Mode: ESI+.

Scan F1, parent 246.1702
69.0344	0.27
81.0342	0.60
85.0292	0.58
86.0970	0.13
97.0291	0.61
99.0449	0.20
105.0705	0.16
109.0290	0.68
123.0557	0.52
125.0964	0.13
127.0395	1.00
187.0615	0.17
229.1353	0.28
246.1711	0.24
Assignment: Best ion formula, uncertain: C12H24NO4+. The call may need more than this one scan. It comes off at 485 s.
Peak assignments: 246.1711 precursor; 127.0395 C6H7O3+ (C6H17NO lost); 125.0964 C8H13O+ (C4H11NO3 lost); 109.0290 C6H5O2+ (C6H19NO2 lost); 105.0705 C8H9+ (C4H15NO4 lost); 99.0449 C5H7O2+ (C7H17NO2 lost); 97.0291 C5H5O2+ (C7H19NO2 lost); 86.0970 C5H12N+ (C7H12O4 lost); 85.0292 C4H5O2+ (C8H19NO2 lost); 81.0342 C5H5O+ (C7H19NO3 lost); 69.0344 C4H5O+ (C8H19NO3 lost)

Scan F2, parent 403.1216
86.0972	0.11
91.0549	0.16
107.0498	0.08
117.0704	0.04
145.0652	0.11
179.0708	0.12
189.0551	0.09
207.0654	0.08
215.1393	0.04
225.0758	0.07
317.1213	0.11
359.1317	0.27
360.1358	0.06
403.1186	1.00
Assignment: Losses from the precursor: CO2 to 359.1317, C3H2O3 to 317.1213. By mass alone: 145.0652 C10H9O+, 117.0704 C9H9+, 107.0498 C7H7O+, 91.0549 C7H7+, 86.0972 C5H12N+. Often a marker: 91.0549 (benzyl or tropylium), 86.0972 (leucine or isoleucine immonium); isomers are possible. No confident formula. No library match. It comes off at 485 s.

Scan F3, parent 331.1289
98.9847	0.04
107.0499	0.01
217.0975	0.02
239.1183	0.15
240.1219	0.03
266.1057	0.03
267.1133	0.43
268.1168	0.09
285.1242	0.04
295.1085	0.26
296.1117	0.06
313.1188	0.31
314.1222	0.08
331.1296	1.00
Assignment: Best ion formula, uncertain: C17H19N2O5+. This scan alone may not settle the call. It comes off at 485 s.
Peak assignments: 331.1296 precursor; 313.1188 C17H17N2O4+ (H2O lost); 295.1085 C17H15N2O3+ (2 H2O lost); 285.1242 C16H17N2O3+ (CH2O2 lost); 267.1133 C16H15N2O2+ (CH2O2 + H2O lost); 239.1183 C15H15N2O+ (C2H4O4 lost); 217.0975 C12H13N2O2+ (C5H6O3 lost)

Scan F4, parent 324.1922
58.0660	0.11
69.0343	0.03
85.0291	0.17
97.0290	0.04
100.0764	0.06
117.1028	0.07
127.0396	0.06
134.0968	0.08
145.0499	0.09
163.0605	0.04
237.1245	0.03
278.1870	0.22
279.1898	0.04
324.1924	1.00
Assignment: Losses from the precursor: CH2O2 to 278.1870. By mass alone: 145.0499 C6H9O4+, 134.0968 C9H12N+, 127.0396 C6H7O3+, 117.1028 C5H13N2O+, 100.0764 C5H10NO+, 97.0290 C5H5O2+, 85.0291 C4H5O2+. No confident formula. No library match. It comes off at 486 s.

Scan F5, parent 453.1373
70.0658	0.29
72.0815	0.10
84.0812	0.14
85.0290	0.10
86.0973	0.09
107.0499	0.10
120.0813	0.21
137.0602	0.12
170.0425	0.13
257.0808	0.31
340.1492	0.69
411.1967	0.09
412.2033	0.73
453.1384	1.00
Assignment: By mass alone: 120.0813 C8H10N+, 107.0499 C7H7O+, 86.0973 C5H12N+, 85.0290 C4H5O2+, 84.0812 C5H10N+, 72.0815 C4H10N+, 70.0658 C4H8N+. Often a marker: 120.0813 (phenylalanine immonium), 84.0812 (lysine or pipecolate immonium), 70.0658 (proline immonium); isomers are possible. No confident formula. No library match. It comes off at 486 s.

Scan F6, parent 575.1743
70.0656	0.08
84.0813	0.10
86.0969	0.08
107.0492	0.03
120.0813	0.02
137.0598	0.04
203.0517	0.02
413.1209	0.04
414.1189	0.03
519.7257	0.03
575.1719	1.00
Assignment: By mass alone: 120.0813 C8H10N+, 107.0492 C7H7O+, 86.0969 C5H12N+, 84.0813 C5H10N+, 70.0656 C4H8N+. Often a marker: 120.0813 (phenylalanine immonium), 86.0969 (leucine or isoleucine immonium), 84.0813 (lysine or pipecolate immonium); isomers are possible. No confident formula. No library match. It comes off at 487 s.

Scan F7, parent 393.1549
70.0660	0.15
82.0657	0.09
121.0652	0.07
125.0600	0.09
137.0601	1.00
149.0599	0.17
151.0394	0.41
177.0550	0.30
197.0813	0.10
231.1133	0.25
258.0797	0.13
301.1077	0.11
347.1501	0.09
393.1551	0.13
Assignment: By mass alone: 125.0600 C7H9O2+, 121.0652 C8H9O+, 82.0657 C5H8N+. No confident formula. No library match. It comes off at 487 s.

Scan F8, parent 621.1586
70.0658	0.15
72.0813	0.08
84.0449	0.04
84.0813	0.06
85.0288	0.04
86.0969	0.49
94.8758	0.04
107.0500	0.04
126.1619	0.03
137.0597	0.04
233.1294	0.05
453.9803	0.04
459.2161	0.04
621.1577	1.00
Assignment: By mass alone: 107.0500 C7H7O+, 86.0969 C5H12N+, 85.0288 C4H5O2+, 84.0813 C5H10N+, 84.0449 C4H6NO+, 72.0813 C4H10N+, 70.0658 C4H8N+. Often a marker: 86.0969 (leucine or isoleucine immonium), 70.0658 (proline immonium); isomers are possible. No confident formula. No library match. It comes off at 487 s.

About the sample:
Species: Cyrtopodium glutiniferum
MS platform: Q Exactive Plus
Preparation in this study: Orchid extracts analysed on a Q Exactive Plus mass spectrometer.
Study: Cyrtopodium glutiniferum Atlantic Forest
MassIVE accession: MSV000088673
